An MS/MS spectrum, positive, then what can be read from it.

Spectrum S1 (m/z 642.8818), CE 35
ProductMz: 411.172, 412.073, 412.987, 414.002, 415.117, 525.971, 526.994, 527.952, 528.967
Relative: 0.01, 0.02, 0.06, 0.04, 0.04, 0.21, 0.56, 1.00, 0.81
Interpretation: Likely inorganic or metal-containing ion. Confidence 0.65. The spectrum may be mixed. Observed at 9.8 min.

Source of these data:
Listed for the study as a whole: Petroselinum crispum, blank sample
Instrument: LTQ-FT (Thermo Fisher Scientific)
Run details: organism: Petroselinum crispum; treatment: cultivation shelf grown; cultivar: Paramount
Study: LC-MS analysis of parsley
